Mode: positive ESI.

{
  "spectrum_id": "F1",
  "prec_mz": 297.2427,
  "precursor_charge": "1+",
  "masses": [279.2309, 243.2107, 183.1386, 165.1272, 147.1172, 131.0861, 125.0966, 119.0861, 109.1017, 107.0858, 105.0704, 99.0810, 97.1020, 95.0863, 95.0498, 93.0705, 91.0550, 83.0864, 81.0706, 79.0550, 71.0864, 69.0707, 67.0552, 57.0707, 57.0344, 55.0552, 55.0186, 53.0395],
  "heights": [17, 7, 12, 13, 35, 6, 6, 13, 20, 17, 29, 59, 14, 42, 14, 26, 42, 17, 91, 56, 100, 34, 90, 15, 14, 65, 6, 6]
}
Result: A weak lead: FA 18:2;O, C18H32O3, [M+H]+. Confidence 0.60. Retention time: 8.7 min. Collision energy 60.

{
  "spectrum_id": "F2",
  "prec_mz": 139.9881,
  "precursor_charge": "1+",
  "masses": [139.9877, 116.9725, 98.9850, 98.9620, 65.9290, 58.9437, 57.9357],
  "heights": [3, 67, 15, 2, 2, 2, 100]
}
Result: Likely inorganic or metal-containing ion. Confidence 0.80. Retention time: 8.7 min. Collision energy 60.

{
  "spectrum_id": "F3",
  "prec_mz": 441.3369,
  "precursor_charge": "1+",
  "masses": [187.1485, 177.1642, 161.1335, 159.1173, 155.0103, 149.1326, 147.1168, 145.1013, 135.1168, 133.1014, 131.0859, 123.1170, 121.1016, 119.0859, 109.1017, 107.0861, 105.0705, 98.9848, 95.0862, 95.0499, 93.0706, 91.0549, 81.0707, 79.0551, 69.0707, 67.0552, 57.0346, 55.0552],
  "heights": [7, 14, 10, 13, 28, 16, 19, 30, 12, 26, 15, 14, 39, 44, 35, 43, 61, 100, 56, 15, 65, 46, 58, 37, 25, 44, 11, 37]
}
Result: Ion formula C29H45O3+; adduct and structure open. Confidence 1.00. Retention time: 8.8 min. Collision energy 60.

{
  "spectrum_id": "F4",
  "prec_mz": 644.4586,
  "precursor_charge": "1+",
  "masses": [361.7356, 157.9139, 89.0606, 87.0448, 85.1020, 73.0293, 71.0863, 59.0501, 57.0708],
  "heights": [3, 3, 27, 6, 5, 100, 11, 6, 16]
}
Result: By mass alone: 89.0606 C4H9O2+, 87.0448 C4H7O2+, 73.0293 C3H5O2+, 71.0863 C5H11+. Formula candidates: C31H66NO12+ (score 0.86, explains 70%). If right, neutral C31H62O12, [M+NH4]+. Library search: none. Retention time: 8.8 min. Collision energy 60.

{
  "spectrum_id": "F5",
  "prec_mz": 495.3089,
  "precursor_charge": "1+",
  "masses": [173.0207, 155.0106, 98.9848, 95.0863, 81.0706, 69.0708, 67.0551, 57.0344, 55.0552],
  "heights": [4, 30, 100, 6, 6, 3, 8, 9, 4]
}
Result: Likely formula C24H47O8P ([M+H]+, ion C24H48O8P+). Confidence 0.96. Retention time: 8.8 min. Collision energy 60.

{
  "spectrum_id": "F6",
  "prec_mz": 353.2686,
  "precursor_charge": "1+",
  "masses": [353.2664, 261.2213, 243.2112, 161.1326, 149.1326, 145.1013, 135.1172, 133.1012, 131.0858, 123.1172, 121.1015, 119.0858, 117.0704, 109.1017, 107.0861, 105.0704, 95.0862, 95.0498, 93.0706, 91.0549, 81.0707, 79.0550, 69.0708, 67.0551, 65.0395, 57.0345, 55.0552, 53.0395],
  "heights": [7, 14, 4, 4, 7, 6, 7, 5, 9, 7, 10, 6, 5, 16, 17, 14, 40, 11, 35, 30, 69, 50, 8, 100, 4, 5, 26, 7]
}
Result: A weak lead: MG 18:3, C21H36O4, [M+H]+. Confidence 0.56. Retention time: 8.8 min. Collision energy 60.

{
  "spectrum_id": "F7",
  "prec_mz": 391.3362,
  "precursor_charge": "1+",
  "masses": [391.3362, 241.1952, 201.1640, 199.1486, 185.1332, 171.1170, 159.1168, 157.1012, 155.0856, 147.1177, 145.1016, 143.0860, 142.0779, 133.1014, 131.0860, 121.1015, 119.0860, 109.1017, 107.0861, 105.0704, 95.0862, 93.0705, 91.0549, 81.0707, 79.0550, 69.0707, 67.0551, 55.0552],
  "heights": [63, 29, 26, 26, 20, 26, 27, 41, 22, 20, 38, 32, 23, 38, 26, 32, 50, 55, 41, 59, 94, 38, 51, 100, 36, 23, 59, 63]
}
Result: Best ion formula, uncertain: C29H43+. Confidence 0.68. Retention time: 8.9 min. Collision energy 60.

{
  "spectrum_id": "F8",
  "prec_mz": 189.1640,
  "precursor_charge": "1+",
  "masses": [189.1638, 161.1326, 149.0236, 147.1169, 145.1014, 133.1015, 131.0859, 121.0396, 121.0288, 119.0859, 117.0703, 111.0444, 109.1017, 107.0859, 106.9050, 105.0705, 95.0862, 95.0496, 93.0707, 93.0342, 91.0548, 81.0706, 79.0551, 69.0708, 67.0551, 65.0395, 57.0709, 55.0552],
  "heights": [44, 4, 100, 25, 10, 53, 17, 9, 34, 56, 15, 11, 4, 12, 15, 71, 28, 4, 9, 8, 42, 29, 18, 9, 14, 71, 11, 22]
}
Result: Mass differences fit C3H6 to 147.1169, C4H8 to 133.1015. Ion formula C14H21+; adduct and structure open. Confidence 1.00. Retention time: 8.9 min. Collision energy 60.

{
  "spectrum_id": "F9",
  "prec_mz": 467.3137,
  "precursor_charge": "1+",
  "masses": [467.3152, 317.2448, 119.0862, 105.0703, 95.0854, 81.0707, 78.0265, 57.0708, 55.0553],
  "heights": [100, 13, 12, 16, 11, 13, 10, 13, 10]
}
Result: Best ion formula, uncertain: C28H44NaO4+. This ion alone may not settle the call. Confidence 0.56. Retention time: 9.0 min. Collision energy 60.

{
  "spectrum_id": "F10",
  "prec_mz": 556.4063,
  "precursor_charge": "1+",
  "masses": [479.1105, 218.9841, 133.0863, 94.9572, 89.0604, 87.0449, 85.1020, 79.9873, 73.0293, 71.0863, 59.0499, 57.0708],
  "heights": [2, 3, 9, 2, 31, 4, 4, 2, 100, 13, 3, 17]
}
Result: Likely formula C27H54O10 ([M+NH4]+, ion C27H58NO10+). Confidence 0.83. Retention time: 9.0 min. Collision energy 60.

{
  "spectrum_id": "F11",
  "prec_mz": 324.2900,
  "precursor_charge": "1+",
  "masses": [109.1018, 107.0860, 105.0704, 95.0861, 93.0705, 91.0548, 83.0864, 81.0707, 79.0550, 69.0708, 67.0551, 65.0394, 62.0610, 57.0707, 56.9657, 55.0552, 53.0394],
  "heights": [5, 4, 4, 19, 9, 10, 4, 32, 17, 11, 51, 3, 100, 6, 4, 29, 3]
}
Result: A weak lead: NAE 18:2, C20H37NO2, [M+H]+. Confidence 0.90. Retention time: 9.0 min. Collision energy 60.

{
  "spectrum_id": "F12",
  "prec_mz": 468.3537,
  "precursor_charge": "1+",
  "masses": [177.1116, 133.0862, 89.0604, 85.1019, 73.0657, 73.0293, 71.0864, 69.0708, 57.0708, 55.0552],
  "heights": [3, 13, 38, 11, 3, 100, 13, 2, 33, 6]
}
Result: Likely formula C23H46O8 ([M+NH4]+, ion C23H50NO8+). Confidence 0.79. Retention time: 9.1 min. Collision energy 60.
Chance of each structure for C23H46O8 [M+NH4]+: 0.19 CCCCCCCCCCOCCOCCOCCOCCOCCOCCOC=O (in silico) | 0.81 none of these

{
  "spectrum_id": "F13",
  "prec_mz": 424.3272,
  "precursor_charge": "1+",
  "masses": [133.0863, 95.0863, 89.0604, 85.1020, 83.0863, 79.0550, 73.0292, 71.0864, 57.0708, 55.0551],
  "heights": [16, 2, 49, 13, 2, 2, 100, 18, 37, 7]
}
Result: Likely formula C21H42O7 ([M+NH4]+, ion C21H46NO7+). Likely class: Carboxylic acids and derivatives. Confidence 0.79. Retention time: 9.2 min. Collision energy 60.
Chance of each structure for C21H42O7 [M+NH4]+: 0.17 CCCCCCCCCCOCCOCCOCCOCCOCCOC=O (in silico) | 0.83 none of these

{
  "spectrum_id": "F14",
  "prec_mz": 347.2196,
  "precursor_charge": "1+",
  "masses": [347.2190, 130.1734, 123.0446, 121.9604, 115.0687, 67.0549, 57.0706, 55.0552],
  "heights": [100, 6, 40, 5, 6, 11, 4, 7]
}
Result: By mass alone: 123.0446 C7H7O2+, 67.0549 C5H7+, 57.0706 C4H9+. Formula candidates: C19H32NaO4+ (score 0.55, explains 55%). If right, neutral C19H32O4, [M+Na]+. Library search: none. Retention time: 9.2 min. Collision energy 60.

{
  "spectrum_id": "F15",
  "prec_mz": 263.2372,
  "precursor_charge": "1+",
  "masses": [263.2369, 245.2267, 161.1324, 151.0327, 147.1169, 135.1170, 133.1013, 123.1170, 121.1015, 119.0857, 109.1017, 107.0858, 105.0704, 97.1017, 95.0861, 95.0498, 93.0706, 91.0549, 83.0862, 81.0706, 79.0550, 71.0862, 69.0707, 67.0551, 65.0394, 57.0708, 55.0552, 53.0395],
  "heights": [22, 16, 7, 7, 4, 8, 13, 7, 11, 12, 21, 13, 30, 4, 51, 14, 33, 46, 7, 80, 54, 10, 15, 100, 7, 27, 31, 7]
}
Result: Mass differences fit H2O to 245.2267. Ion formula C18H31O+; adduct and structure open. Confidence 1.00. Retention time: 9.2 min. Collision energy 60.

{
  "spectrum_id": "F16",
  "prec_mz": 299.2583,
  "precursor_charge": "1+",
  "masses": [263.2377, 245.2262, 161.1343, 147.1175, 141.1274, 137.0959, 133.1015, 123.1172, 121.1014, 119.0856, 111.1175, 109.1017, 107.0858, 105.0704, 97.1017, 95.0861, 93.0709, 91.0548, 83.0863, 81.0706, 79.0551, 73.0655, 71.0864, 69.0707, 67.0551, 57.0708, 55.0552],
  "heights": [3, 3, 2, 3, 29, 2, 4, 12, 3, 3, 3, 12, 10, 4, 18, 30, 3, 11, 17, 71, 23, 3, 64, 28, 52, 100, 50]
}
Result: Likely formula C18H34O3 ([M+H]+, ion C18H35O3+). Confidence 0.80. Retention time: 9.2 min. Collision energy 60.
Chance of each structure for C18H34O3 [M+H]+: 0.30 9-Oxooctadecanoic acid, CCCCCCCCCC(=O)CCCCCCCC(=O)O | 0.05 10-Oxooctadecanoic acid, CCCCCCCCC(=O)CCCCCCCCC(=O)O | 0.04 FA 18:1+1O, CCCCCCCCC1OC1CCCCCCCC(=O)O | 0.61 none of these

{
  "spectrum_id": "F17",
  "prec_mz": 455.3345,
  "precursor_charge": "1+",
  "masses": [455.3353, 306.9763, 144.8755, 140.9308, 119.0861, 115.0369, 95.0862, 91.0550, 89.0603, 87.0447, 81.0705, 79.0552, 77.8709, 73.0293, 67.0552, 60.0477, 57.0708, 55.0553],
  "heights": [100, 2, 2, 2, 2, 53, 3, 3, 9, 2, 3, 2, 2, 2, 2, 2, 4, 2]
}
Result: Best ion formula, uncertain: C24H48NaO6+. Confidence 0.67. Retention time: 9.2 min. Collision energy 60.

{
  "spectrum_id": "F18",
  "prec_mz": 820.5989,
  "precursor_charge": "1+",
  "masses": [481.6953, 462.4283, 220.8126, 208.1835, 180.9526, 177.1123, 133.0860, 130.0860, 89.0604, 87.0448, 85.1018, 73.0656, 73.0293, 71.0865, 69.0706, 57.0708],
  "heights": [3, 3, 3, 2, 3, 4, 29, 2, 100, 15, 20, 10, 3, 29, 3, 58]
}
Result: Likely formula C40H82O15 ([M+NH4]+, ion C40H86NO15+). Confidence 0.86. Retention time: 9.2 min. Collision energy 60.
Chance of each structure for C40H82O15 [M+NH4]+: 0.30 CCCCCCCCCCCCOCCOCCOCCOCCOCCOCCOCCOCCOCCOCCOCCOCCOCCOCCO | 0.70 none of these

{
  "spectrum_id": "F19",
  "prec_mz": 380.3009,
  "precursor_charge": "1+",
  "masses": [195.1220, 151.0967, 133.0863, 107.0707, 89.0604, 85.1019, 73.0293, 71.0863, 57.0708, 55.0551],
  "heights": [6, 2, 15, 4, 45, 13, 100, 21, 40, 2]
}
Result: Likely formula C19H38O6 ([M+NH4]+, ion C19H42NO6+). Confidence 0.89. Retention time: 9.3 min. Collision energy 60.

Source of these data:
Species: Rattus norvegicus
MS platform: Thermo Q Exactive Orbitrap
Sample: material: feces; treatment: normal saline (control); health: healthy control; concentration: 0.90%; chromatography: Reversed phase; ACQUITY UPLC HSS T3 (100 x 2.1mm, 1.8um)
Dataset: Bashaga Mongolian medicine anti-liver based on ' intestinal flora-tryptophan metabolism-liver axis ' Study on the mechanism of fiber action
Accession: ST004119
